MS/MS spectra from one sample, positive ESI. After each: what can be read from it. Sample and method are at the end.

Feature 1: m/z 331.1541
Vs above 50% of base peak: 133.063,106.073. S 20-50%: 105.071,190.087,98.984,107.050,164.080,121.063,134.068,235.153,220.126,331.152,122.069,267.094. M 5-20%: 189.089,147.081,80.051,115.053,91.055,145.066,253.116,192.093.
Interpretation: Likely formula C19H22O5 ([M+H]+, ion C19H23O5+). tR 7.9 min.

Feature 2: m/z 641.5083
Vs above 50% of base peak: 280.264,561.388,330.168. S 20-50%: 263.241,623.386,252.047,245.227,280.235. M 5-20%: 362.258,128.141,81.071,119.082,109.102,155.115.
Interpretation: By mass alone: 109.102 C8H13+, 81.071 C6H9+. tR 7.9 min.

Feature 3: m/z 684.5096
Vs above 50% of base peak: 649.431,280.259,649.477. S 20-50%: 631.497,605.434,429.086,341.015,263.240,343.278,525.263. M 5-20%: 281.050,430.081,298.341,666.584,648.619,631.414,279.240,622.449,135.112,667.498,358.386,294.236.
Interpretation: Neutral losses: H2O + NH3 to 649.477. By mass alone: 135.112 C5H15N2O2+. tR 7.9 min.

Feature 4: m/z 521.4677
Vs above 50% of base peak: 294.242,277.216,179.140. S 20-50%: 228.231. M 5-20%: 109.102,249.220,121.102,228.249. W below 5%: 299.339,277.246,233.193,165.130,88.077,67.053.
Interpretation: Formula candidates: C32H61N2O3+ 0.69. If right, neutral C32H60N2O3, [M+H]+. Assuming C32H61N2O3+: peaks explained: 294.242 C18H32NO2+, 277.246 C14H33N2O3+, 277.216 C18H29O2+, 228.231 C14H30NO+, 179.140 C7H19N2O3+, 121.102 C9H13+, 109.102 C8H13+. tR 8.0 min.

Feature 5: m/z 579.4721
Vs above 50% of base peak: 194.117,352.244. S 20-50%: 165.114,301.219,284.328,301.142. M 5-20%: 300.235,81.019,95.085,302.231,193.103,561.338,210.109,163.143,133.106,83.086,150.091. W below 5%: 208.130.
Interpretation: By mass alone: 163.143 C7H19N2O2+, 83.086 C6H11+. tR 8.0 min.

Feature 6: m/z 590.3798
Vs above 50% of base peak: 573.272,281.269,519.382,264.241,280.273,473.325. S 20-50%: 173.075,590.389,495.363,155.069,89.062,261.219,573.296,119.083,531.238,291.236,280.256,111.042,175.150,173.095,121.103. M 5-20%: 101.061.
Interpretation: Not annotated. tR 8.1 min.

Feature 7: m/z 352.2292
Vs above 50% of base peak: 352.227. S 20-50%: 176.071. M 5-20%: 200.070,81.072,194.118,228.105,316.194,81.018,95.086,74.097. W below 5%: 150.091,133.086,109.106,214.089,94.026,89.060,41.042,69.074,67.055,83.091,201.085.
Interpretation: By mass alone: 95.086 C7H11+, 89.060 C4H9O2+, 74.097 C4H12N+, 67.055 C5H7+. tR 8.1 min.

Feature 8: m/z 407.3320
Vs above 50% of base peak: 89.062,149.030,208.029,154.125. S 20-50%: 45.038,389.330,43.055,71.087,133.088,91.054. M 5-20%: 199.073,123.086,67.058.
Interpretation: By mass alone: 71.087 C5H11+, 43.055 C3H7+. tR 8.1 min.

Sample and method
Source given for the study: unidentified soil organisms
Instrument: TripleTOF 5600
Study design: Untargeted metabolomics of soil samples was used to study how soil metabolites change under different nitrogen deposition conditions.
Material: soil
Method: positive mode, TripleTOF 5600
Title: Nitrogen deposition soil samples
Accession: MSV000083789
